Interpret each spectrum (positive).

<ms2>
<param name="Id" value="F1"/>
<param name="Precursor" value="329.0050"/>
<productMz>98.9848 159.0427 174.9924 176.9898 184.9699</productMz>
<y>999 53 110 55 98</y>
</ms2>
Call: Ranked ion formulas (unconfirmed): C7H11ClN4O7P+, score 0.14; C6H11N4O8P2+, score 0.10. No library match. Retention time: 1989 s. CE 30.

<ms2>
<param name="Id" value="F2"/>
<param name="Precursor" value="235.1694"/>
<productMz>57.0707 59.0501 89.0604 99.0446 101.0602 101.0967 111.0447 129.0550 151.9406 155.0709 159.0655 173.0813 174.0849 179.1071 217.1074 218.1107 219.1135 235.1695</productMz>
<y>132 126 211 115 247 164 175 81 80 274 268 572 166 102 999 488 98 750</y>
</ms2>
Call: Tentative composition C15H23O2+. This spectrum alone may not be enough to confirm it. Some main peaks are unassigned, so the spectrum may be mixed. Retention time: 1989 s. CE 30.

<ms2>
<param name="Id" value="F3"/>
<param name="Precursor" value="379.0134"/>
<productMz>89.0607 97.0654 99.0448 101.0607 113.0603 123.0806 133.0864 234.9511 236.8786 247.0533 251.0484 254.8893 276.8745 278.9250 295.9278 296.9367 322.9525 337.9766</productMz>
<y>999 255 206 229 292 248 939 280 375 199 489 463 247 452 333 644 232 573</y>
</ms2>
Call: Likely inorganic or metal-containing ion. (p = 0.80). Retention time: 1993 s. CE 30.

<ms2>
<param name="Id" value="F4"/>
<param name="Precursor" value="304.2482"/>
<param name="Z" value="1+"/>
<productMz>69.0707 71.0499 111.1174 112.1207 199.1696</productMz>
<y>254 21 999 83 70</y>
<label>"C5H9+" "" "C8H15+" "" "C12H23O2+"</label>
</ms2>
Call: Likely 2,2,4-Trimethyl-1,3-pentadienol diisobutyrate, CC(C)C(=O)OCC(C)(C)C(OC(=O)C(C)C)C(C)C (C16H30O4, [M+NH4]+). Class: Carboxylic acids and derivatives. (p = 0.87). Retention time: 1994 s. CE 30.
Ranked candidates for C16H30O4 [M+NH4]+: 2,2,4-Trimethyl-1,3-pentadienol diisobutyrate, CC(C)C(=O)OCC(C)(C)C(OC(=O)C(C)C)C(C)C (0.87); (3-butanoyloxy-2,2,4-trimethylpentyl) butanoate, CCCC(=O)OCC(C)(C)C(OC(=O)CCC)C(C)C (0.04); none of these (0.09)

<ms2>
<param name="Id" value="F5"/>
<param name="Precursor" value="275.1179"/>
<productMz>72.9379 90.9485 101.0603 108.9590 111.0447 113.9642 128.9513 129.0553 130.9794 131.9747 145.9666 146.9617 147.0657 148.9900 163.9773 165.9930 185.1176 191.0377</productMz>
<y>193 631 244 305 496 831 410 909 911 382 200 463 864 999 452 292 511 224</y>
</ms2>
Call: Likely iron adduct ion: FeC11H25NO3+. (p = 0.91). Retention time: 1996 s. CE 30.

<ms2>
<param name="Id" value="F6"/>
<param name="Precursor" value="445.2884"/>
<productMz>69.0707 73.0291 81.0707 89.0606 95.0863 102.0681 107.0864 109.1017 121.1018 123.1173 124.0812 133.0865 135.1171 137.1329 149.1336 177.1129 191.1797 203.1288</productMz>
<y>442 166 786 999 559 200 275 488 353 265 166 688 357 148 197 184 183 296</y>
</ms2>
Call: Formula: undetermined. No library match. The spectrum may be mixed. Retention time: 1997 s. CE 30.

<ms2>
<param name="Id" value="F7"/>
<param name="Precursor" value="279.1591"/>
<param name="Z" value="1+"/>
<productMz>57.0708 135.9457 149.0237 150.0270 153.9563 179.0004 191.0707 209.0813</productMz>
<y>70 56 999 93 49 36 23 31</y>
<label>"C4H9+" "" "C8H5O3+" "" "" "" "" ""</label>
</ms2>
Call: Tentatively Dibutyl phthalate, CCCCOC(=O)c1ccccc1C(=O)OCCCC or a related isomer (C16H22O4, [M+H]+). Class: Benzene and substituted derivatives. (p = 0.54). Retention time: 1998 s. CE 30.
Ranked candidates for C16H22O4 [M+H]+: Dibutyl phthalate, CCCCOC(=O)c1ccccc1C(=O)OCCCC (0.54); Diisobutyl phthalate, CC(C)COC(=O)c1ccccc1C(=O)OCC(C)C (0.11); none of these (0.35)

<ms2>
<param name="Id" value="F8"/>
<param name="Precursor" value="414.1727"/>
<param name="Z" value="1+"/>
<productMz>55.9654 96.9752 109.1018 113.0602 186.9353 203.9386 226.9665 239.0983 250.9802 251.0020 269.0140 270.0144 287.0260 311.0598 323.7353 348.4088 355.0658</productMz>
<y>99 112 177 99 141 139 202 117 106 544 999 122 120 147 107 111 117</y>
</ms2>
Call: Formula: undetermined. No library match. Retention time: 1999 s. CE 30.

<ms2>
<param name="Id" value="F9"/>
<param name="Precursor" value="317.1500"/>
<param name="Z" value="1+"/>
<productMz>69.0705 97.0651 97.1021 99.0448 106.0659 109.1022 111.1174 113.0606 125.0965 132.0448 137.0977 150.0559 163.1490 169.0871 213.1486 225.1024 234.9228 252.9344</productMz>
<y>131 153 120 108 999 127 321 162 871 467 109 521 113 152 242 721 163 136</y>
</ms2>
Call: Formula: undetermined. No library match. Retention time: 1999 s. CE 30.

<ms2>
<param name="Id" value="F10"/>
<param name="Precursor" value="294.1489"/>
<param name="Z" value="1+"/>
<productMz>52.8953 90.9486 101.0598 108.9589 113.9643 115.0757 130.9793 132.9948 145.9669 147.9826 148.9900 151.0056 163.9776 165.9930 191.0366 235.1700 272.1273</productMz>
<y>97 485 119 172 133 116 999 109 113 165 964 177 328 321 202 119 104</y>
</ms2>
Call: Likely iron adduct ion: FeC12H30O4+. (p = 0.83). Retention time: 2001 s. CE 30.

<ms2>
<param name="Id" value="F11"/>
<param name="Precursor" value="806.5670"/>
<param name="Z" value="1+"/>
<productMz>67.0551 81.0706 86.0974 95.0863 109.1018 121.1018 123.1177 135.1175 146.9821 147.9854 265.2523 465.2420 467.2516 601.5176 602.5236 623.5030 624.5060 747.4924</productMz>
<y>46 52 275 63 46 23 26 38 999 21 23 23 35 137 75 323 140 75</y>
<label>"C5H7+" "C6H9+" "C5H12N+" "C7H11+" "C8H13+" "" "" "" "C2H5NaO4P+" "" "" "" "" "C37H70NaO4+" "" "" "" ""</label>
</ms2>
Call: Likely formula C44H82NO8P ([M+Na]+, ion C44H82NNaO8P+). Class: Glycerophospholipids. (p = 0.82). Retention time: 2006 s. CE 30.

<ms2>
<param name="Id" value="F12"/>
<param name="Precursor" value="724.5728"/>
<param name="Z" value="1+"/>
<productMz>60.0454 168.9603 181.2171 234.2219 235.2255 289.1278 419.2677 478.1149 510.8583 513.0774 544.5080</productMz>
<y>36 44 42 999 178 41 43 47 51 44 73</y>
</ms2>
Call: Ranked ion formulas (unconfirmed): C42H78NO8+, score 0.35. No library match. Retention time: 2018 s. CE 30.

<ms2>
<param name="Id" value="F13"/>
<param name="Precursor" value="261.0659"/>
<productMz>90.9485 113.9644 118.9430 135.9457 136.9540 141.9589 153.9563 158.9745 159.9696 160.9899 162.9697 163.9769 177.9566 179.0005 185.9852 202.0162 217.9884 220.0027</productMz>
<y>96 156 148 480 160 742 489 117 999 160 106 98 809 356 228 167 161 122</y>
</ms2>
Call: Likely iron adduct ion: FeC9H19NO4+. (p = 0.83). Retention time: 2019 s. CE 30.

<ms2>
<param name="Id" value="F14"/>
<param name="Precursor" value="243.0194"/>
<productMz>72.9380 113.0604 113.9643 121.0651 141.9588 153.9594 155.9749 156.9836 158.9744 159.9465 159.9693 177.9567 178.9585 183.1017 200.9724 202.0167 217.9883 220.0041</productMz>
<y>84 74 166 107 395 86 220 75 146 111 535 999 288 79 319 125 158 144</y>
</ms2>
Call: Likely inorganic or metal-containing ion. (p = 0.80). Retention time: 2020 s. CE 30.

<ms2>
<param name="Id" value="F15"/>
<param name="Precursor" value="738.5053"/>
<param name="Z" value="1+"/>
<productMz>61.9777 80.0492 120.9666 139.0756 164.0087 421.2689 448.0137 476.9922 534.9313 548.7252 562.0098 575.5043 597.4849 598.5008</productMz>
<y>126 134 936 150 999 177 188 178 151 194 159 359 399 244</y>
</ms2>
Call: Likely formula C39H74NO8P ([M+Na]+, ion C39H74NNaO8P+). Retention time: 2021 s. CE 30.

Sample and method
Species named by the depositors: Reticulitermes speratus
Mass spectrometer: Q Exactive
This injection: tissue: King food; organism: Reticulitermes speratus; isolate: KF_MT552
Repository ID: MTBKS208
